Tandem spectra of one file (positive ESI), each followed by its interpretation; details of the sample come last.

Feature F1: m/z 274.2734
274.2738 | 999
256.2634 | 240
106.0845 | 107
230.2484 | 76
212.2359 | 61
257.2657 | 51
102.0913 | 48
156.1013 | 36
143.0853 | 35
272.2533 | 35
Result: Ion formula probably C16H36NO2+. Eluted at 10.0 min.

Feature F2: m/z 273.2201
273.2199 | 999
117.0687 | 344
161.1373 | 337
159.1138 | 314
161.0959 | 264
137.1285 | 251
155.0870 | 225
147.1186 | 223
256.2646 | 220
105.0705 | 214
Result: Ion formula probably C19H29O+. Eluted at 2.8 min.

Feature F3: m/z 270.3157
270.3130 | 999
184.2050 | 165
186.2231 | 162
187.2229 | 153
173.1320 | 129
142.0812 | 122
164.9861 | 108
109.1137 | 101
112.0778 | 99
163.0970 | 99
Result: Ion formula probably C18H40N+. Eluted at 6.2 min.

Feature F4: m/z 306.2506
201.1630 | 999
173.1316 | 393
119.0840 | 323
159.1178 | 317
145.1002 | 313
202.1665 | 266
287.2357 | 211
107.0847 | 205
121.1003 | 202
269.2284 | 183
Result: Ion formula probably C20H33O2+. What was isolated is the M+1 isotope of that ion. (p = 0.90). Eluted at 10.7 min.

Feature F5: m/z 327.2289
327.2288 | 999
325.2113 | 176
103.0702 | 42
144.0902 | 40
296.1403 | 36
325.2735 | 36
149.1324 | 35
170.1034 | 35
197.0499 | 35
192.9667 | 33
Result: Ion formula probably C20H32NaO2+. Another ion of the same compound would help confirm this. Eluted at 6.6 min.

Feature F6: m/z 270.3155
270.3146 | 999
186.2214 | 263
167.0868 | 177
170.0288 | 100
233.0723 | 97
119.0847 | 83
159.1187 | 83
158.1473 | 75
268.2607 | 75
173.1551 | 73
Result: Ion formula probably C18H40N+. Eluted at 10.2 min.

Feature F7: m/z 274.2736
274.2740 | 999 precursor
256.2629 | 187 C16H34NO+ loss of H2O
106.0861 | 57 C4H12NO2+
230.2466 | 43 C14H32NO+ loss of C2H4O
257.2643 | 30
102.0917 | 25 C5H12NO+
212.2357 | 17 C14H30N+ loss of C2H6O2
191.1075 | 13
217.1630 | 13
160.9086 | 12
Result: Ion C16H36NO2+, likely [M+H]+ of C16H35NO2; structure open. (p = 0.75). Eluted at 6.0 min.
Candidates, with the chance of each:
- Lauryldiethanolamine, CCCCCCCCCCCCN(CCO)CCO as [M+H]+, p=0.09
- Palmitic acid, CCCCCCCCCCCCCCCC(=O)O as [M+NH4]+, p=0.07
- none of these, p=0.84

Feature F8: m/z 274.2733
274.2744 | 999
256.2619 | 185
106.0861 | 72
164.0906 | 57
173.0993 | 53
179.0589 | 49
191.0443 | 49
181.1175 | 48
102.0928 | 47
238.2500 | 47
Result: Ion formula probably C16H36NO2+. Eluted at 2.0 min.

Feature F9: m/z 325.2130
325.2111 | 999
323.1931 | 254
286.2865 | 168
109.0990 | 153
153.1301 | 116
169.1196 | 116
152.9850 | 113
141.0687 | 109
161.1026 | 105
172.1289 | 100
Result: No confident match or formula. Eluted at 6.5 min.

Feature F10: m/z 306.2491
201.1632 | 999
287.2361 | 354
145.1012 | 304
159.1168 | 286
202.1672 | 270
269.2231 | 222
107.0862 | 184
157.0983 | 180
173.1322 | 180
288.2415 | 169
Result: Composition C20H33O2+; not identified further. What was isolated is the M+1 isotope of that ion. (p = 0.92). Eluted at 6.7 min.

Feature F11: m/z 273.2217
273.2217 | 999 precursor
145.0997 | 513 C11H13+
203.1427 | 470 C14H19O+ loss of C5H10
155.0853 | 260
145.0634 | 213 C10H9O+
173.1271 | 209
157.1005 | 203 C12H13+
105.0684 | 200 C8H9+
163.1122 | 192 C11H15O+
107.0853 | 188 C8H11+
Result: Ion formula probably C19H29O+. (p = 0.81). Eluted at 10.9 min.

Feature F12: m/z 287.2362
287.2365 | 999 precursor
285.2209 | 921
131.0860 | 311 C10H11+
269.2223 | 306
161.0958 | 301 C11H13O+
171.1162 | 273 C13H15+
145.0994 | 253 C11H13+
213.1617 | 220 C16H21+ loss of C4H10O
173.1308 | 215 C13H17+
159.1145 | 210
Result: Composition C20H31O+; not identified further. (p = 1.00). Eluted at 6.9 min.

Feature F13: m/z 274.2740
274.2738 | 999 precursor
256.2626 | 221 C16H34NO+ loss of H2O
106.0877 | 111 C4H12NO2+
230.2476 | 84 C14H32NO+ loss of C2H4O
212.2358 | 50 C14H30N+ loss of C2H6O2
257.2651 | 46
102.0903 | 38 C5H12NO+
191.1038 | 31
88.0779 | 27
101.1123 | 23
Result: Ion C16H36NO2+, likely [M+H]+ of C16H35NO2; structure open. (p = 0.74). Eluted at 18.0 min.
Candidates, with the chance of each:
- Lauryldiethanolamine, CCCCCCCCCCCCN(CCO)CCO as [M+H]+, p=0.24
- Palmitic acid, CCCCCCCCCCCCCCCC(=O)O as [M+NH4]+, p=0.13
- none of these, p=0.63

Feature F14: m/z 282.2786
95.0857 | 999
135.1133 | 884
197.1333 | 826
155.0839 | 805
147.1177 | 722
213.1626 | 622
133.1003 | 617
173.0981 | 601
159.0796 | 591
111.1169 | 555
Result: Ion formula probably C18H36NO+. Much of the strong signal is not assigned to this ion. Eluted at 2.9 min.

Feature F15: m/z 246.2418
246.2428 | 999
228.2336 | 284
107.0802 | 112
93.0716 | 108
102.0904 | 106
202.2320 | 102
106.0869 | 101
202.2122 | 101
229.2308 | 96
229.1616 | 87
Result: Ion formula probably C14H32NO2+. Eluted at 13.8 min.

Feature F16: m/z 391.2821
149.0217 | 999 C8H5O3+
391.2805 | 126 precursor
158.9966 | 119
150.0266 | 116
199.0199 | 99
329.1787 | 84
130.9657 | 69
130.9965 | 67
269.1895 | 64
344.1987 | 63
Result: Ion formula probably C24H39O4+. A better scan would help confirm this. (p = 0.82). Eluted at 11.1 min.

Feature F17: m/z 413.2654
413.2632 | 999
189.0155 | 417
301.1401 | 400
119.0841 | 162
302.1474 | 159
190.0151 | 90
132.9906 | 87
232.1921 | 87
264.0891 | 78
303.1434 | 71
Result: Ion formula probably C24H38NaO4+. Eluted at 7.0 min.

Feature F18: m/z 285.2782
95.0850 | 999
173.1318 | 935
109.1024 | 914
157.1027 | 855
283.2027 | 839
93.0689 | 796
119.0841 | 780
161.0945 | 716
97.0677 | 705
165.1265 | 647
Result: Ion formula probably C18H37O2+. Much of the strong signal is not assigned to this ion. Eluted at 6.8 min.

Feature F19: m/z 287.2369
287.2363 | 999 precursor
285.2211 | 614
269.2248 | 274 C20H29+ loss of H2O
147.1165 | 257 C11H15+
161.0945 | 250 C11H13O+
135.1163 | 245 C10H15+
121.1004 | 237 C9H13+
171.1149 | 216 C13H15+
157.1000 | 215 C12H13+
189.1638 | 196 C14H21+ loss of C6H10O
Result: Composition C20H31O+; not identified further. (p = 1.00). Eluted at 10.9 min.

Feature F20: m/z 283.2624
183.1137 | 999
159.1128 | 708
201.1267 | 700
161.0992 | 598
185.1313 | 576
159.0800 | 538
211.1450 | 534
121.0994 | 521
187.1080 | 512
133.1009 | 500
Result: Ion formula probably C18H35O2+. A better scan would help confirm this. Much of the strong signal is not assigned to this ion. Eluted at 14.9 min.

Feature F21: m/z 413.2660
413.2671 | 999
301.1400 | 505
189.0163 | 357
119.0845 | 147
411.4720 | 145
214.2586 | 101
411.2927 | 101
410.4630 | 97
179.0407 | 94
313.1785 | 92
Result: Ion formula probably C24H38NaO4+. Eluted at 15.0 min.

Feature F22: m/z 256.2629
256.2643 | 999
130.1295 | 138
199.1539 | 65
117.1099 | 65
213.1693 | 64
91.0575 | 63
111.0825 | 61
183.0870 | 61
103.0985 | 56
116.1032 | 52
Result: Ion formula probably C16H34NO+. A better scan would help confirm this. Eluted at 2.9 min.

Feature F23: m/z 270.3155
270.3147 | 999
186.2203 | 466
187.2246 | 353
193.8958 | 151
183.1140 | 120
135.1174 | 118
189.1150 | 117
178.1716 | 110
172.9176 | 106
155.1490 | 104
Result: Ion formula probably C18H40N+. Eluted at 2.2 min.

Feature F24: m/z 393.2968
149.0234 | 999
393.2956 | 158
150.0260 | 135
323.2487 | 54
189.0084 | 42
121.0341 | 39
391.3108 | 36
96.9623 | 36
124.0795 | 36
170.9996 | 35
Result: Ion formula probably C22H42NaO4+. A better scan would help confirm this. Eluted at 11.0 min.

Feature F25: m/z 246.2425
246.2426 | 999 precursor
228.2326 | 497 C14H30NO+ loss of H2O
106.0875 | 183 C4H12NO2+
202.2144 | 72 C12H28NO+ loss of C2H4O
102.0894 | 66
120.0799 | 60
135.8647 | 60
200.2016 | 57 C12H26NO+ loss of C2H6O
228.2745 | 56
51.9847 | 51
Result: Ion C14H32NO2+, likely [M+H]+ of C14H31NO2; structure open. (p = 0.74). Eluted at 1.8 min.
Candidates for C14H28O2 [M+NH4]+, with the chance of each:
- Myristic acid, CCCCCCCCCCCCCC(=O)O, p=0.10
- none of these, p=0.90

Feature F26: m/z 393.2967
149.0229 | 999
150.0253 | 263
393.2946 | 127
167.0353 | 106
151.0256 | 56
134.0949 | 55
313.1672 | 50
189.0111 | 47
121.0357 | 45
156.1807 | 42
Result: Ion formula probably C22H42NaO4+. A better scan would help confirm this. Eluted at 3.0 min.

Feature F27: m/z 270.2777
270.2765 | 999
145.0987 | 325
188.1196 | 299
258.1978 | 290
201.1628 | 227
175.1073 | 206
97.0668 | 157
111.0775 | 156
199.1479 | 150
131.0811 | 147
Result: No annotation. Eluted at 7.0 min.

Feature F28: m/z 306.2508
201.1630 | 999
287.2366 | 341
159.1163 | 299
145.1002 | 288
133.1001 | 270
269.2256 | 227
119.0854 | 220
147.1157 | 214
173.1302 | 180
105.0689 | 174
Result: Ion formula probably C20H33O2+. What was isolated is the M+1 isotope of that ion. (p = 0.80). Eluted at 14.7 min.

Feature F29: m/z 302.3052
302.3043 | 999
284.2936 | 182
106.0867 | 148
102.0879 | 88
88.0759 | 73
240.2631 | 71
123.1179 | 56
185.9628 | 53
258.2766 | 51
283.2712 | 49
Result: Ion formula probably C18H40NO2+. Eluted at 6.2 min.

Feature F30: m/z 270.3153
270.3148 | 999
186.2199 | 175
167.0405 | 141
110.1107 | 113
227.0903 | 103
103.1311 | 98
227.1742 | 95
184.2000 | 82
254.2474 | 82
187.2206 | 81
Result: Ion formula probably C18H40N+. Eluted at 18.2 min.

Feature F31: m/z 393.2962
149.0221 | 999
393.2941 | 180 precursor
150.0258 | 119
156.9789 | 75
391.2795 | 70
281.1702 | 68 C14H26NaO4+
110.0707 | 57
149.0619 | 57
189.0068 | 50
238.0287 | 50
Result: Ion C22H42NaO4+, likely [M+Na]+ of C22H42O4; structure open. A better scan would help confirm this. (p = 0.77). Eluted at 7.0 min.
Candidates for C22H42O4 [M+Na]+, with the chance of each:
- Dioctyl adipate, CCCCCCCCOC(=O)CCCCC(=O)OCCCCCCCC, p=0.16
- none of these, p=0.84

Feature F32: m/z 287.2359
287.2371 | 999 precursor
285.2206 | 905
161.0957 | 411 C11H13O+
269.2257 | 273 C20H29+ loss of H2O
175.1474 | 204 C13H19+
171.1148 | 202
109.1008 | 196 C8H13+
129.0694 | 188 C10H9+
175.1125 | 188 C12H15O+
185.1320 | 177 C14H17+
Result: Composition C20H31O+; not identified further. (p = 1.00). Eluted at 14.9 min.

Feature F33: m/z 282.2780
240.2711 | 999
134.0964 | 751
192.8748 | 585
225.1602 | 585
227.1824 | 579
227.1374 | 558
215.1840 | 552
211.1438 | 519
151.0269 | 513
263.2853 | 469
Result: Ion formula probably C18H36NO+. A better scan would help confirm this. Much of the strong signal is not assigned to this ion. Eluted at 7.0 min.

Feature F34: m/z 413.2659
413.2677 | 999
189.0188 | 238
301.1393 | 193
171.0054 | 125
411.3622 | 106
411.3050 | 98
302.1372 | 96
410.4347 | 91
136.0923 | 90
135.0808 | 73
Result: Ion formula probably C24H38NaO4+. Eluted at 11.0 min.

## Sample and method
Instrument: maXis
Run type: blank
Project: Cave Bacteria Metabolic Profiling
